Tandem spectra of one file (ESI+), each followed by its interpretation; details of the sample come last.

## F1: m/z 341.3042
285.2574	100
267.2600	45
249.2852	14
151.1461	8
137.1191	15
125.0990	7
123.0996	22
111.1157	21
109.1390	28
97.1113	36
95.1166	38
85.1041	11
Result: Ion formula probably C21H41O3+. Eluted at 703 s.

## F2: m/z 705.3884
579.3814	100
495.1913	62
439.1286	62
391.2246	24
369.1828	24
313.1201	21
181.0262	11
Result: Candidate ion formulas, none certain: C35H63O10P2+, score 0.11. Eluted at 786 s.

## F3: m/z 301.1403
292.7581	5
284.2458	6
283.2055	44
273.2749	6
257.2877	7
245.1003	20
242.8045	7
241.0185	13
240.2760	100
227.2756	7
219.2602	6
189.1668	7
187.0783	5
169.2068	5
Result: Composition C16H22NaO4+; not identified further. This ion alone may not settle the call. Eluted at 785 s.

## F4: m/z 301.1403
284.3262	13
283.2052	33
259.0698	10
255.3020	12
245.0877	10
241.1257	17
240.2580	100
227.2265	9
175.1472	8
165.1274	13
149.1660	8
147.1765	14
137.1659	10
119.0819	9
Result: Composition C16H22NaO4+; not identified further. This scan alone may not settle the call. Eluted at 739 s.

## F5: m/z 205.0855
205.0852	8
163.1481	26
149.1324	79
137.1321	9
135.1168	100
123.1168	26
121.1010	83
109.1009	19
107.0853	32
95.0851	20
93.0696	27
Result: Composition C12H13O3+; not identified further. Eluted at 834 s.

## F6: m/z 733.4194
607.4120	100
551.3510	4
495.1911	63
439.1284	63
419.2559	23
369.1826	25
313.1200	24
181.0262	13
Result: Candidate ion formulas, none certain: C37H67O10P2+, score 0.23. Eluted at 778 s.

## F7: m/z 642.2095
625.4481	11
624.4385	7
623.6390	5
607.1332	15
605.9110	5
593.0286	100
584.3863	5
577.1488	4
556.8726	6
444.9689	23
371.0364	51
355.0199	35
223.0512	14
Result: Reads as siloxane background ion. This scan alone may not settle the call. Eluted at 797 s.

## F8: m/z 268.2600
268.2635	100	C17H34NO+ precursor
251.2370	26	C17H31O+ (NH3 lost)
233.2264	26	C17H29+ (H2O + NH3 lost)
163.1485	5
156.1385	4	C9H18NO+
149.1325	8
142.1226	5	C8H16NO+
135.1169	7	C10H15+
128.1069	6	C7H14NO+
121.1011	5	C9H13+
114.0913	8	C6H12NO+
111.1168	6	C8H15+
97.1009	9	C7H13+
95.0853	5	C7H11+
Result: C17H34NO+; most likely C17H33NO as [M+H]+. No structure assigned. Eluted at 837 s.

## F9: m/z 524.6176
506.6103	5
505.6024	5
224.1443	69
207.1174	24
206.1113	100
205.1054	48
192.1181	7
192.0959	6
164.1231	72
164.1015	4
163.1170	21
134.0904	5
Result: Reads as inorganic or metal-containing ion. This scan alone may not settle the call. Eluted at 710 s.

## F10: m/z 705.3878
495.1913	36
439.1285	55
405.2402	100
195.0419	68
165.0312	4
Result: Candidate ion formulas, none certain: C40H59NaO7P+, score 0.14. Eluted at 753 s.

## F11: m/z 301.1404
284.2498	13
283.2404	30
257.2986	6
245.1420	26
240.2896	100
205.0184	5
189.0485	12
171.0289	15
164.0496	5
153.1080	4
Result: Ion formula probably C16H22NaO4+. This ion alone may not settle the call. Eluted at 700 s.

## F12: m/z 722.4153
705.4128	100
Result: Candidate ion formulas, none certain: C31H64NO17+, score 0.09. Eluted at 787 s.

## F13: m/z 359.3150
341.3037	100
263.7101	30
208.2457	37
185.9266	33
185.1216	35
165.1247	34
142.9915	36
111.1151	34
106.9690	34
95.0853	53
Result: Composition C21H43O4+; not identified further. Eluted at 703 s.

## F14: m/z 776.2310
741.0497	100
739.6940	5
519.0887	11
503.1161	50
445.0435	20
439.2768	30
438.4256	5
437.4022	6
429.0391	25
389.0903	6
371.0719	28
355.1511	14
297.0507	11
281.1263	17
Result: Reads as siloxane background ion. This scan alone may not settle the call. Eluted at 831 s.

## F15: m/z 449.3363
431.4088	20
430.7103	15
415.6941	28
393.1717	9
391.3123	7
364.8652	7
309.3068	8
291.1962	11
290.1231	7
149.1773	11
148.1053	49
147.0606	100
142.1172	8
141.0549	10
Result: Ion formula probably C26H45N2O4+. This scan alone may not settle the call. Much of the strong signal is not assigned to this ion. Eluted at 813 s.

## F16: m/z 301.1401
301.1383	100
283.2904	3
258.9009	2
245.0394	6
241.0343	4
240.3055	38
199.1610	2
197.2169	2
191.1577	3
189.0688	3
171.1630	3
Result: Composition C16H22NaO4+; not identified further. This ion alone may not settle the call. Eluted at 822 s.

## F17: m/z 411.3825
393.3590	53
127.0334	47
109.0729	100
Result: Composition C26H51O3+; not identified further. This scan alone may not settle the call. Much of the strong signal is not assigned to this ion. Eluted at 816 s.

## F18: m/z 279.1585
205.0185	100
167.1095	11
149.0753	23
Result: Ion formula probably C16H23O4+. This scan alone may not settle the call. Much of the strong signal is not assigned to this ion. Eluted at 720 s.

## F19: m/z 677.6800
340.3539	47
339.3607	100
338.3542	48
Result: Ion formula probably C44H87N2O2+. What was isolated is the M+2 isotope of that ion. Eluted at 832 s.

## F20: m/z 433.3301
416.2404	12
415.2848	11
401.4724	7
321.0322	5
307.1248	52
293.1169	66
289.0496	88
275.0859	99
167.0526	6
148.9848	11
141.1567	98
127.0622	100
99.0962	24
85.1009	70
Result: Ion formula probably C27H45O4+. This scan alone may not settle the call. Much of the strong signal is not assigned to this ion. Eluted at 843 s.

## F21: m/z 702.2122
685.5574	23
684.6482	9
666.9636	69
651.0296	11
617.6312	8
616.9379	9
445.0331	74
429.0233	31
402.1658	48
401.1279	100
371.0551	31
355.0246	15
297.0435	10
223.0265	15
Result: Reads as siloxane background ion. This scan alone may not settle the call. Eluted at 728 s.

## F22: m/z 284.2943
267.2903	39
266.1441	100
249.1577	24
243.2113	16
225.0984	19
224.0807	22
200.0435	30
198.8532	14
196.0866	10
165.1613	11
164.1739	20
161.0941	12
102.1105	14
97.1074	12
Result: Ion formula probably C18H38NO+. Eluted at 781 s.

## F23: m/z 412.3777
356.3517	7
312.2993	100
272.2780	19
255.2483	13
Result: Composition C25H50NO3+; not identified further. This scan alone may not settle the call. Eluted at 771 s.

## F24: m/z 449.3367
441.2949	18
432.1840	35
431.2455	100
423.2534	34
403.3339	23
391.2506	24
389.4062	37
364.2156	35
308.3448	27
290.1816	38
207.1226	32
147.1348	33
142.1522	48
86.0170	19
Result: Ion formula probably C26H45N2O4+. This scan alone may not settle the call. Much of the strong signal is not assigned to this ion. Eluted at 700 s.

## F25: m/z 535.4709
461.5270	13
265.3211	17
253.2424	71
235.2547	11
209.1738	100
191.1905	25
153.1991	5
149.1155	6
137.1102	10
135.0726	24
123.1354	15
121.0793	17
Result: Composition C34H63O4+; not identified further. This scan alone may not settle the call. Eluted at 834 s.

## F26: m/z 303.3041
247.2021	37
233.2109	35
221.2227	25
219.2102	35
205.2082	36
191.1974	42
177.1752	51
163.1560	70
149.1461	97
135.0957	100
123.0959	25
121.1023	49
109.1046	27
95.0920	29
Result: Ion formula probably C22H39+. This scan alone may not settle the call. Much of the strong signal is not assigned to this ion. Eluted at 831 s.

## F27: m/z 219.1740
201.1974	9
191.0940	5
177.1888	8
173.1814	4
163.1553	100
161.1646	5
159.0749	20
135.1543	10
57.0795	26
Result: Composition C15H23O+; not identified further. This scan alone may not settle the call. Much of the strong signal is not assigned to this ion. Eluted at 759 s.

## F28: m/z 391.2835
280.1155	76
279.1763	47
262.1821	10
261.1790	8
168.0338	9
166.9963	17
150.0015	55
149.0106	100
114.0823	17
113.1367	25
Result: Ion formula probably C24H39O4+. This scan alone may not settle the call. Much of the strong signal is not assigned to this ion. Eluted at 763 s.

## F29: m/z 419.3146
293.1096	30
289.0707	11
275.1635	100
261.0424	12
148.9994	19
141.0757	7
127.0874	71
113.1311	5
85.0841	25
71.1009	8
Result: Ion formula probably C26H43O4+. Much of the strong signal is not assigned to this ion. Eluted at 823 s.

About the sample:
Mass spectrometer: LTQ Velos ETD
Method: lipidomics LC-MS/MS positive mode
Run type: pooled QC
Dataset: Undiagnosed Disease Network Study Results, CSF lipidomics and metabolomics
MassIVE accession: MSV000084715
